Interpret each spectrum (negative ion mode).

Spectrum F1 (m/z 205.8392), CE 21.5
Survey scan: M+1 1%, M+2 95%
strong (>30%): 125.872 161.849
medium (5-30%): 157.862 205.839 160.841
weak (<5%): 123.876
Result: Likely inorganic or metal-containing ion. Observed at 3 s.

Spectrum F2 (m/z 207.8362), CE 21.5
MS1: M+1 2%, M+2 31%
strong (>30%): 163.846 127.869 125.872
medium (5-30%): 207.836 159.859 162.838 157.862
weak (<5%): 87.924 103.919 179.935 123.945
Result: Likely inorganic or metal-containing ion. Observed at 3 s.

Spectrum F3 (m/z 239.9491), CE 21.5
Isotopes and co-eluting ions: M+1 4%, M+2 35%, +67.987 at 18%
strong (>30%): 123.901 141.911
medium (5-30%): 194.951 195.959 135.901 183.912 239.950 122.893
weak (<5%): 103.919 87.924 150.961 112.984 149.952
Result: Likely inorganic or metal-containing ion. Observed at 3 s.

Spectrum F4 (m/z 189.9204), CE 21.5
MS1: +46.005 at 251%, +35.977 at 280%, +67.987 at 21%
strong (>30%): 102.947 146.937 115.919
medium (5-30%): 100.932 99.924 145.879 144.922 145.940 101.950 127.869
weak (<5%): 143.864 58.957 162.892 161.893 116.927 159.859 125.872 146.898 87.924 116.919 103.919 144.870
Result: Likely inorganic or metal-containing ion. Observed at 2 s.

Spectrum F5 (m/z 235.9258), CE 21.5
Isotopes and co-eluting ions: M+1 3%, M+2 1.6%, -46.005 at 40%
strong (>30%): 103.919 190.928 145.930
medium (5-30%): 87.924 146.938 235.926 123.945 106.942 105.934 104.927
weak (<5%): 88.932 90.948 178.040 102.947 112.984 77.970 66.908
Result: Likely inorganic or metal-containing ion. Observed at 3 s.

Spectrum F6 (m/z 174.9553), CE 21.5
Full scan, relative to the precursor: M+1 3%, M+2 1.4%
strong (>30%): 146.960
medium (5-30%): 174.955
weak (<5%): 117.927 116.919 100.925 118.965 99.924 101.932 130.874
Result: Likely inorganic or metal-containing ion. Observed at 2 s.

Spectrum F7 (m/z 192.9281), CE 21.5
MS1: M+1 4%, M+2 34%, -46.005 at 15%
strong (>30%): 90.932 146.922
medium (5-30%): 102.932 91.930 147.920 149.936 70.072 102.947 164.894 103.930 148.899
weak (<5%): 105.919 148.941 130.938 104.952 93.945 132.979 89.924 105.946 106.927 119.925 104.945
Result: Likely inorganic or metal-containing ion. Observed at 3 s.

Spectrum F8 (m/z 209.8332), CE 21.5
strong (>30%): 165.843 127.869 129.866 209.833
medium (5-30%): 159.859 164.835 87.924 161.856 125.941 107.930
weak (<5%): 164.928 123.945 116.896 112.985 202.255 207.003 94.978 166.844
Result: Likely inorganic or metal-containing ion. Observed at 3 s.

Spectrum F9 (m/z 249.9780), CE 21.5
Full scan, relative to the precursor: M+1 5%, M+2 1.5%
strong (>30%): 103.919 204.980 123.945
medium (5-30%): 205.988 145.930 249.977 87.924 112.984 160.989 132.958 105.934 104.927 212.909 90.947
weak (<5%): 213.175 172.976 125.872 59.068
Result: Likely inorganic or metal-containing ion. Observed at 3 s.

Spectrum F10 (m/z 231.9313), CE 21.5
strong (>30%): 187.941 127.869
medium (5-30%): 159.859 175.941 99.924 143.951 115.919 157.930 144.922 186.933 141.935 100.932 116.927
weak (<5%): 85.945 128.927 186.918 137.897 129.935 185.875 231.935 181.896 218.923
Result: Likely inorganic or metal-containing ion. Observed at 3 s.

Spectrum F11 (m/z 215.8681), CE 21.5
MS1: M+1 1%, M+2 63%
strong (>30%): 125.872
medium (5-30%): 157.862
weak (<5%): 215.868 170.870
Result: Likely inorganic or metal-containing ion. Observed at 2 s.

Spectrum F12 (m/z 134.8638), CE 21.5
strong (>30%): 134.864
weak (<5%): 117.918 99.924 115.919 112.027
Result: Likely inorganic or metal-containing ion. The spectrum may be mixed. Observed at 4 s.

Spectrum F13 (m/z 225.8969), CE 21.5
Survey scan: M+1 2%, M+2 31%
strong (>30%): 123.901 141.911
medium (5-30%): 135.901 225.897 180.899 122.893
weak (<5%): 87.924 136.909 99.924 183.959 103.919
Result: Likely inorganic or metal-containing ion. Observed at 3 s.

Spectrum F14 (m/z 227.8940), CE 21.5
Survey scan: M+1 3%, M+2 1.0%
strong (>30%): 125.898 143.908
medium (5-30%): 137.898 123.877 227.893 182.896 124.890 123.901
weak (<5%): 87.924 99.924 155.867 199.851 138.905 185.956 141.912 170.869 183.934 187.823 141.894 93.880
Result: Likely inorganic or metal-containing ion. Observed at 3 s.

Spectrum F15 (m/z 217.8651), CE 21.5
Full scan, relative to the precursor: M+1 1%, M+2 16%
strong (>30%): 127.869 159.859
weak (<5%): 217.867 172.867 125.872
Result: Likely inorganic or metal-containing ion. Observed at 3 s.

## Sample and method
Source: Solanum lycopersicum
Mass spectrometer: Thermo Q Exactive Plus Orbitrap
Preparation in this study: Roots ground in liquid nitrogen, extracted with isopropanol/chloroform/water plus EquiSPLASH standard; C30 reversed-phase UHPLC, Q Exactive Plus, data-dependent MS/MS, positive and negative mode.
Run details: strain: Moneymaker; method: C30 reversed phase, negative mode; material: roots; treatment: hypoxia (48 h waterlogging); extract: isopropanol/chloroform/methanol lipid extraction
Study: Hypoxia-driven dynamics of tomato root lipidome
